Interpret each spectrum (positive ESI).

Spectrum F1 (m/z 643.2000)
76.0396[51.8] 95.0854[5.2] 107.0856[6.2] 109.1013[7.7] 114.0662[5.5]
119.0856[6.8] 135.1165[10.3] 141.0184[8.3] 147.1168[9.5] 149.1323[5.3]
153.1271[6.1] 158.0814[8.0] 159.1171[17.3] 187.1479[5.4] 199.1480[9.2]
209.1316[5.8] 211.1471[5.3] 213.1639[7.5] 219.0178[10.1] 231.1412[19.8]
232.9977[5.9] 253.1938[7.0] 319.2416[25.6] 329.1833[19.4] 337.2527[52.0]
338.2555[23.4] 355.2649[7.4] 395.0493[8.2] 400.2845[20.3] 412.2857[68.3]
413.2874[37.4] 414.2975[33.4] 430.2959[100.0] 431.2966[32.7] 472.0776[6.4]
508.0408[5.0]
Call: Small ions: 159.1171 C12H15+, 158.0814 C7H12NO3+, 149.1323 C11H17+, 147.1168 C11H15+, 135.1165 C10H15+, 119.0856 C9H11+, 109.1013 C8H13+, 107.0856 C8H11+, 95.0854 C7H11+, 76.0396 C2H6NO2+. tR 246 s.

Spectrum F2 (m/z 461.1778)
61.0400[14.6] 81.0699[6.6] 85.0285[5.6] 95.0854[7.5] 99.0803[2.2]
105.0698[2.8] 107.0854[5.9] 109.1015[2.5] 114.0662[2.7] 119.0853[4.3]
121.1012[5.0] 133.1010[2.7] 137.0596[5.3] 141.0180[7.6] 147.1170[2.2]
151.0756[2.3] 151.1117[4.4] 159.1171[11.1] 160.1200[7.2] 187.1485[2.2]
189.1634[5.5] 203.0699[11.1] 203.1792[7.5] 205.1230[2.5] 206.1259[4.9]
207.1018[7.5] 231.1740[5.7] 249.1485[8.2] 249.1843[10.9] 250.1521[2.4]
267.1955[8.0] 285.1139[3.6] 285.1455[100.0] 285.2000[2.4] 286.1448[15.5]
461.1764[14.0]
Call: Formula candidates: C19H29N2O11+ 0.15. Precursor loses C6H8O6 to 285.1455. Small ions: 159.1171 C12H15+, 107.0854 C8H11+, 95.0854 C7H11+, 85.0285 C4H5O2+, 81.0699 C6H9+. tR 233 s.

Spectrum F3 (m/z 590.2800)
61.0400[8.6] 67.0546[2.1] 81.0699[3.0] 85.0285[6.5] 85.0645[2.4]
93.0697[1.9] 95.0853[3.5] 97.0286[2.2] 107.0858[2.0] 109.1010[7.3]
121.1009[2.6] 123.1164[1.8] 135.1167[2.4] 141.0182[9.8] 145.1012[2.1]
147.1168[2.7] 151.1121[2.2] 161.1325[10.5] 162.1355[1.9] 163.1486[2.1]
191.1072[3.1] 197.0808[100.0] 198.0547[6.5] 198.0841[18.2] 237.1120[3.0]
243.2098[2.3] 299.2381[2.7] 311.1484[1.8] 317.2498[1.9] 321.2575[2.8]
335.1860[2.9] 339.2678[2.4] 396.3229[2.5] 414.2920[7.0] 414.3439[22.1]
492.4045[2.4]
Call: Ion formula probably C27H44NO13+. tR 244 s.
Assigned peaks: m/z 85.0285 C4H5O2+; m/z 109.1010 C8H13+; m/z 141.0182 C6H5O4+; m/z 161.1325 C12H17+; m/z 197.0808 C10H13O4+; m/z 198.0547 C12H8NO2+

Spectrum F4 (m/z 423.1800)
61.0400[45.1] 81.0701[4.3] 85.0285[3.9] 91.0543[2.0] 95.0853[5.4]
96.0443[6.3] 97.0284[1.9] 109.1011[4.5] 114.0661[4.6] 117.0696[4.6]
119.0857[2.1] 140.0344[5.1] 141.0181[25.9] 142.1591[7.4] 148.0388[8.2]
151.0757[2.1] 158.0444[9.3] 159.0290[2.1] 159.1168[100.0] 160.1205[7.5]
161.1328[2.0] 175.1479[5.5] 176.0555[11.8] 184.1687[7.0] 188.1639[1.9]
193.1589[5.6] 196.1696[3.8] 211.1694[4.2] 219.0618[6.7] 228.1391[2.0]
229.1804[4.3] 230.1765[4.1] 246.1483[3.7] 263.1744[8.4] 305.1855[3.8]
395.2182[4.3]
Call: Formula candidates: C17H31N2O8S+ 0.18. Small ions: 159.1168 C12H15+, 142.1591 C9H20N+, 140.0344 C6H6NO3+, 95.0853 C7H11+. tR 250 s.

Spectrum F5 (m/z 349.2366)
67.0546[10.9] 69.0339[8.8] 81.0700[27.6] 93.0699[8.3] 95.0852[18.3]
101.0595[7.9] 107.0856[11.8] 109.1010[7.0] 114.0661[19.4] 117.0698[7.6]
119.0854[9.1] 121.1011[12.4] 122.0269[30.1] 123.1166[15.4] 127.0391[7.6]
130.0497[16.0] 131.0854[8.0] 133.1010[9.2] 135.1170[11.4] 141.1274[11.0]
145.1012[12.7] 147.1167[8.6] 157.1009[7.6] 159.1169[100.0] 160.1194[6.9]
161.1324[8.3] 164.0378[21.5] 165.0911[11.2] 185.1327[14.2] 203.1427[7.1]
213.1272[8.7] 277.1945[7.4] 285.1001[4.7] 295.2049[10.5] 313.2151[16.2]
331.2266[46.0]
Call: C21H33O4+; most likely C21H32O4 as [M+H]+. No structure assigned. tR 242 s.
Assigned peaks: m/z 67.0546 C5H7+; m/z 69.0339 C4H5O+; m/z 81.0700 C6H9+; m/z 93.0699 C7H9+; m/z 95.0852 C7H11+; m/z 101.0595 C5H9O2+; m/z 107.0856 C8H11+; m/z 109.1010 C8H13+; m/z 117.0698 C9H9+; m/z 119.0854 C9H11+; m/z 121.1011 C9H13+; m/z 123.1166 C9H15+; m/z 127.0391 C6H7O3+; m/z 131.0854 C10H11+; m/z 133.1010 C10H13+; m/z 135.1170 C10H15+; m/z 141.1274 C9H17O+; m/z 145.1012 C11H13+; m/z 147.1167 C11H15+; m/z 157.1009 C12H13+ (C9H20O4 lost); m/z 159.1169 C12H15+ (C9H18O4 lost); m/z 161.1324 C12H17+ (C9H16O4 lost); m/z 165.0911 C10H13O2+ (C11H20O2 lost); m/z 185.1327 C14H17+ (C7H16O4 lost); m/z 203.1427 C14H19O+ (C7H14O3 lost); m/z 277.1945 C21H25+ (H8O4 lost); m/z 295.2049 C21H27O+ (3 H2O lost); m/z 313.2151 C21H29O2+ (2 H2O lost); m/z 331.2266 C21H31O3+ (H2O lost)
Ranked candidates: Alfadolone, CC12CC(=O)C3C(CCC4CC(O)CCC43C)C1CCC2C(=O)CO as [M+H]+, p=0.44; Ataprost, O=C(O)CCCC=C1CC2CC(O)C(C=CC(O)C3CCCC3)C2C1 as [M+H]+, p=0.30; CC(=O)C1(O)CCC2C3CCC4CC(O)CCC4(C)C3C(=O)CC21C as [M+H]+, p=0.09; CC12CCC(O)CC1CCC1C2C(O)CC2(C)C1CCC2(O)C(=O)CO as [M+H-H2O]+, p=0.05; none of these, p=0.12

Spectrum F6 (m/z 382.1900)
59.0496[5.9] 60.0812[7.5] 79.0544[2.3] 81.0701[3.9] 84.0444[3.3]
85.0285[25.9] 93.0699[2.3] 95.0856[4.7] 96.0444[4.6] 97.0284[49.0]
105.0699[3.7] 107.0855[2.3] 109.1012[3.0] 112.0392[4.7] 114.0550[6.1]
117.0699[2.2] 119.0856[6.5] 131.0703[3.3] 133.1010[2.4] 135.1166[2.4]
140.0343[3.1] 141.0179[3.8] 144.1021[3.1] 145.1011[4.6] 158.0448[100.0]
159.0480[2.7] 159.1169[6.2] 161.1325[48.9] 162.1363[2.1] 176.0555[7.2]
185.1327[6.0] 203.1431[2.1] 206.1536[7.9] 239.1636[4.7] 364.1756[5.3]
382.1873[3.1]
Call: Formula candidates: C16H32NO7S+ 0.39. Small ions: 161.1325 C12H17+, 159.1169 C12H15+, 119.0856 C9H11+, 114.0550 C5H8NO2+, 97.0284 C5H5O2+, 85.0285 C4H5O2+, 60.0812 C3H10N+, 59.0496 C3H7O+. tR 235 s.

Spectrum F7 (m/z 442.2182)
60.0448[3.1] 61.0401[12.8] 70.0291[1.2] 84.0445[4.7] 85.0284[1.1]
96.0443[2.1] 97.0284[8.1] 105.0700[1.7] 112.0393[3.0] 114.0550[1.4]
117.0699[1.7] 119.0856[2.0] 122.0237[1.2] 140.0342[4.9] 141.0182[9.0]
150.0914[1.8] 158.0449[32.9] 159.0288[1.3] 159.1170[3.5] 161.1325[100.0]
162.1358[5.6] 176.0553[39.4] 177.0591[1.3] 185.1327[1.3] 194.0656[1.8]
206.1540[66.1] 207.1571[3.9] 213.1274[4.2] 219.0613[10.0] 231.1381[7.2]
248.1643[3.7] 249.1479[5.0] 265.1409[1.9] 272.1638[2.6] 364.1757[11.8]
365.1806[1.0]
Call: Formula candidates: C20H32N3O8+ 0.30. Small ions: 161.1325 C12H17+, 97.0284 C5H5O2+. tR 234 s.

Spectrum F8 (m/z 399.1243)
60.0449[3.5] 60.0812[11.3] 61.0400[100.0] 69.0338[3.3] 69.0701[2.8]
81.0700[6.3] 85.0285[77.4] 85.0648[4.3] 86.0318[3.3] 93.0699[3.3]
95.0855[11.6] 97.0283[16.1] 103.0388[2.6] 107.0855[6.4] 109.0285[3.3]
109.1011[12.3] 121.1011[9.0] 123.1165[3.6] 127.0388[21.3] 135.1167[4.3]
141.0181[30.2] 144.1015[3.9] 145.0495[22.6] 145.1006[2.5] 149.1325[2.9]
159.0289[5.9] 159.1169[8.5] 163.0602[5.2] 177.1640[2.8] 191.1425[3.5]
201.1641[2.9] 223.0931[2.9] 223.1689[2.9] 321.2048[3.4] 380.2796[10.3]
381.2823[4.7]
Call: C13H23N2O12+; most likely C13H22N2O12 as [M+H]+. No structure assigned. Class: Organooxygen compounds. tR 244 s.
Assigned peaks: m/z 60.0812 C3H10N+; m/z 81.0700 C6H9+; m/z 85.0285 C4H5O2+; m/z 85.0648 C5H9O+; m/z 95.0855 C7H11+; m/z 97.0283 C5H5O2+; m/z 107.0855 C8H11+; m/z 109.1011 C8H13+; m/z 121.1011 C9H13+; m/z 127.0388 C6H7O3+; m/z 135.1167 C10H15+; m/z 141.0181 C6H5O4+; m/z 145.0495 C6H9O4+; m/z 159.0289 C6H7O5+; m/z 159.1169 C12H15+; m/z 163.0602 C6H11O5+

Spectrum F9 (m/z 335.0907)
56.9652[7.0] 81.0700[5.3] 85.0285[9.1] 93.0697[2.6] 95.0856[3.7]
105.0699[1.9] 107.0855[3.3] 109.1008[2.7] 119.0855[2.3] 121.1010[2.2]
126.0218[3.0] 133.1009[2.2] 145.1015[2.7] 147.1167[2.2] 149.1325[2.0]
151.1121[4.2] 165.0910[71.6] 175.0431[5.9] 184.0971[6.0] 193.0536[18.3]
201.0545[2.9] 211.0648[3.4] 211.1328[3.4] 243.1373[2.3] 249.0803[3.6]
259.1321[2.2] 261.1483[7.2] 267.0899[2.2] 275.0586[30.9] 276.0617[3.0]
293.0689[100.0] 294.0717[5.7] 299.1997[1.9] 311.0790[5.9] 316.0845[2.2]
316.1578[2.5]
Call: Formula candidates: C12H19N2O7S+ 0.38. Small ions: 85.0285 C4H5O2+, 81.0700 C6H9+. tR 234 s.

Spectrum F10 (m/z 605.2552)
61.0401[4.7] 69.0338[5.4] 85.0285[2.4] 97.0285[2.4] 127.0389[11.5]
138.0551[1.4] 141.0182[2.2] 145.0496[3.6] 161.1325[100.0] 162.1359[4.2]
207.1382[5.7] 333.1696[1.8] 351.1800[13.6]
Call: Formula candidates: C26H41N2O14+ 0.24. Small ions: 161.1325 C12H17+, 69.0338 C4H5O+. tR 240 s.

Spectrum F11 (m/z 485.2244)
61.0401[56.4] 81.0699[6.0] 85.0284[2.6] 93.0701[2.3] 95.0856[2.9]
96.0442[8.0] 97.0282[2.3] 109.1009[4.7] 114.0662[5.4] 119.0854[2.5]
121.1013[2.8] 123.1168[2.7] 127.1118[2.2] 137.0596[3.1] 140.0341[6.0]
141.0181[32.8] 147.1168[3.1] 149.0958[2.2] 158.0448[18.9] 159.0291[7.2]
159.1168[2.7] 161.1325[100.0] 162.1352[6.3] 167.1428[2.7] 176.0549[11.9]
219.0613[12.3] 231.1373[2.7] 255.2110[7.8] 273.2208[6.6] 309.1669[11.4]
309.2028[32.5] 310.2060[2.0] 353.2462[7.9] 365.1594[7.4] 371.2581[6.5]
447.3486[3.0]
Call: Small ions: 161.1325 C12H17+, 140.0341 C6H6NO3+, 81.0699 C6H9+. tR 238 s.

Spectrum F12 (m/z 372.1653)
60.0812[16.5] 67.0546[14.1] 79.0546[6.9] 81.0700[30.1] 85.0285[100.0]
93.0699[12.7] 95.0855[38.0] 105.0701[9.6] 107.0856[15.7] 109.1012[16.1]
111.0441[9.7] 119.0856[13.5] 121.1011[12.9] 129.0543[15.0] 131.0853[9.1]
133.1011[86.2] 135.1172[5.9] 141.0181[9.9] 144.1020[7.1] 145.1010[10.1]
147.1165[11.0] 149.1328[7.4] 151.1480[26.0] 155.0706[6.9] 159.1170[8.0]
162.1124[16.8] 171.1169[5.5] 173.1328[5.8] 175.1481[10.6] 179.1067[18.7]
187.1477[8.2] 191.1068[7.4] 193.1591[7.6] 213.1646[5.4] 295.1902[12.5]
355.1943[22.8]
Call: C17H26NO8+; most likely C17H22O8 as [M+NH4]+. No structure assigned. This scan alone may not settle the call. tR 235 s.
Assigned peaks: m/z 67.0546 C5H7+; m/z 79.0546 C6H7+; m/z 81.0700 C6H9+; m/z 85.0285 C4H5O2+; m/z 93.0699 C7H9+; m/z 95.0855 C7H11+; m/z 105.0701 C8H9+; m/z 107.0856 C8H11+; m/z 109.1012 C8H13+; m/z 111.0441 C6H7O2+; m/z 119.0856 C9H11+; m/z 121.1011 C9H13+; m/z 129.0543 C6H9O3+; m/z 131.0853 C10H11+; m/z 133.1011 C10H13+; m/z 135.1172 C10H15+; m/z 141.0181 C6H5O4+; m/z 145.1010 C11H13+; m/z 147.1165 C11H15+; m/z 149.1328 C11H17+; m/z 151.1480 C11H19+; m/z 155.0706 C8H11O3+; m/z 159.1170 C12H15+; m/z 162.1124 C7H16NO3+; m/z 171.1169 C13H15+; m/z 173.1328 C13H17+ (C4H9NO8 lost); m/z 175.1481 C13H19+ (C4H7NO8 lost); m/z 179.1067 C11H15O2+ (C6H11NO6 lost); m/z 187.1477 C14H19+ (C3H7NO8 lost); m/z 191.1068 C12H15O2+ (C5H11NO6 lost); m/z 193.1591 C13H21O+ (C4H5NO7 lost); m/z 213.1646 C16H21+ (CH5NO8 lost)

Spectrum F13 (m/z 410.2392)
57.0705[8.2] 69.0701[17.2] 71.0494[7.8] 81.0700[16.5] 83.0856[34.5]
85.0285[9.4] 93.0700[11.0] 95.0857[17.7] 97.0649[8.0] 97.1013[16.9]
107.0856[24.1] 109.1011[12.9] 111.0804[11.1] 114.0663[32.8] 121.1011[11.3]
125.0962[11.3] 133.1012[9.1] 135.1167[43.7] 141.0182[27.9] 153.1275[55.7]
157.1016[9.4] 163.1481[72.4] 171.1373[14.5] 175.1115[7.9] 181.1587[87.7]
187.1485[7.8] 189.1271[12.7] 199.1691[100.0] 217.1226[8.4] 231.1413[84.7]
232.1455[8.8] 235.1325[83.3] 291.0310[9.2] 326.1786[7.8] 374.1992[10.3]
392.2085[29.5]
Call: C18H36NO9+; most likely C18H32O9 as [M+NH4]+. No structure assigned. This scan alone may not settle the call. tR 237 s.
Assigned peaks: m/z 57.0705 C4H9+; m/z 69.0701 C5H9+; m/z 71.0494 C4H7O+; m/z 81.0700 C6H9+; m/z 83.0856 C6H11+; m/z 85.0285 C4H5O2+; m/z 93.0700 C7H9+; m/z 95.0857 C7H11+; m/z 97.0649 C6H9O+; m/z 97.1013 C7H13+; m/z 107.0856 C8H11+; m/z 109.1011 C8H13+; m/z 111.0804 C7H11O+; m/z 121.1011 C9H13+; m/z 125.0962 C8H13O+; m/z 133.1012 C10H13+; m/z 135.1167 C10H15+; m/z 141.0182 C6H5O4+; m/z 153.1275 C10H17O+; m/z 157.1016 C12H13+; m/z 163.1481 C12H19+; m/z 171.1373 C10H19O2+; m/z 175.1115 C12H15O+; m/z 181.1587 C12H21O+; m/z 187.1485 C14H19+; m/z 189.1271 C13H17O+; m/z 199.1691 C12H23O2+; m/z 217.1226 C14H17O2+ (C4H19NO7 lost)

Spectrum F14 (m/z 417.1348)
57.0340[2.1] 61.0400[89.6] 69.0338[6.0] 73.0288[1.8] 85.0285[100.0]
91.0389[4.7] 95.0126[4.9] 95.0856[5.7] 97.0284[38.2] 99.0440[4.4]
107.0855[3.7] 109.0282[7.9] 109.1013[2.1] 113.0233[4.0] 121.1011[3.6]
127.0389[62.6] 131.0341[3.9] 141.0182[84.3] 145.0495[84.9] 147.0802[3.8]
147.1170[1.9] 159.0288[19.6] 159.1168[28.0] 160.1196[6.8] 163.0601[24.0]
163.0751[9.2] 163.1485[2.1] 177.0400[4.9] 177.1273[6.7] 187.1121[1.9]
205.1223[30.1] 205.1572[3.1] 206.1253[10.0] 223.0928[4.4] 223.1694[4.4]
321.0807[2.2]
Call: Ion formula probably C13H25N2O13+. Another ion of the same compound would help confirm this. tR 245 s.
Assigned peaks: m/z 69.0338 C4H5O+; m/z 85.0285 C4H5O2+; m/z 91.0389 C3H7O3+; m/z 95.0126 C5H3O2+; m/z 95.0856 C7H11+; m/z 97.0284 C5H5O2+; m/z 99.0440 C5H7O2+; m/z 109.0282 C6H5O2+; m/z 113.0233 C5H5O3+; m/z 127.0389 C6H7O3+; m/z 141.0182 C6H5O4+; m/z 145.0495 C6H9O4+; m/z 159.0288 C6H7O5+; m/z 159.1168 C12H15+; m/z 163.0601 C6H11O5+; m/z 163.0751 C10H11O2+; m/z 177.0400 C6H9O6+; m/z 177.1273 C12H17O+; m/z 223.0928 C7H15N2O6+ (C6H10O7 lost)

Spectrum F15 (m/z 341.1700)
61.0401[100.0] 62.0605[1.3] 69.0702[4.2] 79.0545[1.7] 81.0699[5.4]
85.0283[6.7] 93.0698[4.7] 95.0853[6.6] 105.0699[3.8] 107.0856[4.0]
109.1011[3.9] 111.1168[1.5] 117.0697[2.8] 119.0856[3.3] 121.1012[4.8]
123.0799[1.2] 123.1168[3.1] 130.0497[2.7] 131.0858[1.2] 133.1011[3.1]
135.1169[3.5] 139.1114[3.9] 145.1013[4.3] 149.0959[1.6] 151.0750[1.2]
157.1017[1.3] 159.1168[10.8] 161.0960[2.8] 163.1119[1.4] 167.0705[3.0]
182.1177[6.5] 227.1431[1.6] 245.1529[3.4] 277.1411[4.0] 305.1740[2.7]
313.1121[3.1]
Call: Ion formula probably C19H26NaO4+. Another ion of the same compound would help confirm this. Much of the strong signal is not assigned to this ion. tR 234 s.

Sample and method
Sample origin: Homo sapiens
MS platform: Q Exactive
Preparation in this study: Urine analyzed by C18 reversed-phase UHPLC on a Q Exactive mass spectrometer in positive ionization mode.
Method: C18 RP-UHPLC positive mode, Q Exactive
Clinical group: healthy
Material: urine
Title: SEED Grants - - Urine
Tags: GNPS, Urine, SEED Grants, Metabolomics
Repository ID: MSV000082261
